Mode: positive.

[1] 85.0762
68.050 | 24 "C4H6N+ (loss of NH3)" / 83.060 | 5 / 85.076 | 100 "C4H9N2+ precursor"
ID: C4H9N2+; most likely C4H8N2 as [M+H]+. No structure assigned. A better scan would help confirm this. Eluted at 495 s.
Ranked candidates for C4H8N2 [M+H]+: 1-(aziridin-1-yl)ethenamine, C=C(N)N1CC1 (0.30) | buta-1,3-diene-2,3-diamine, C=C(N)C(=C)N (0.13) | 2-methylprop-2-enimidamide, C=C(C)C(=N)N (0.08) | but-2-enimidamide, CC=CC(=N)N (0.04) | not listed (0.45)

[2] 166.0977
56.050 | 4 / 59.061 | 3 / 70.065 | 3 / 80.948 | 4 / 83.024 | 11 "C3H3N2O+ (loss of C5H9N)" / 83.061 | 13 "C4H7N2+ (loss of C4H5NO)" / 85.076 | 3 / 107.060 | 4 "C6H7N2+ (loss of C2H5NO)" / 107.085 | 3 / 109.076 | 4 "C6H9N2+ (loss of C2H3NO)" / 122.072 | 5 "C6H8N3+ (loss of C2H4O)" / 123.092 | 4 / 124.051 | 7 "C5H6N3O+ (loss of C3H6)" / 124.087 | 100 "C6H10N3+ (loss of C2H2O)" / 125.083 | 74 / 148.087 | 8 "C8H10N3+ (loss of H2O)" / 149.083 | 7 / 166.097 | 24 "C8H12N3O+ precursor"
ID: C8H12N3O+; most likely C8H11N3O as [M+H]+. No structure assigned. Eluted at 498 s.
Ranked candidates for C8H11N3O [M+H]+: N-(2,5-dimethylpyrimidin-4-yl)acetamide, CC(=O)Nc1nc(C)ncc1C (in silico) (0.09) | CC(=O)Nc1cnc(C)nc1C (in silico) (0.04) | CC(=O)Nc1nc(C)cnc1C (in silico) (0.04) | not listed (0.83)

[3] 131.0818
59.061 | 10 "C2H7N2+ (loss of C3H4O2)" / 60.045 | 5 "C2H6NO+ (loss of C3H5NO)" / 62.929 | 3 / 72.081 | 21 "C4H10N+ (loss of CHNO2)" / 74.097 | 8 / 79.980 | 4 / 85.040 | 8 "C3H5N2O+ (loss of C2H6O)" / 85.076 | 100 "C4H9N2+ (loss of CH2O2)" / 87.092 | 10 "C4H11N2+ (loss of CO2)" / 88.004 | 11 / 88.076 | 8 "C4H10NO+ (loss of HNCO)" / 112.051 | 7 / 121.966 | 9
ID: C5H11N2O2+; most likely C5H10N2O2 as [M+H]+. No structure assigned. Eluted at 500 s.
Ranked candidates for C5H10N2O2 [M+H]+: O=C(O)C1CCCNN1 (0.20) | 1-amino-l-proline, NN1CCCC1C(=O)O (0.06) | piperazine-2-carboxylic acid, O=C(O)C1CNCCN1 (0.05) | not listed (0.69)

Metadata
Source: Homo sapiens
Mass spectrometer: Q Exactive
Preparation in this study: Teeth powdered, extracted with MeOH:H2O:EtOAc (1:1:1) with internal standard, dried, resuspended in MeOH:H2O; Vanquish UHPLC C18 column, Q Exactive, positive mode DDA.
Material: tooth crown (enamel and dentin)
Method: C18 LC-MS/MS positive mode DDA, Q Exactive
Treatment: peroxymonosulfate bleaching
Project: phase 3 300 human teeth samples
Repository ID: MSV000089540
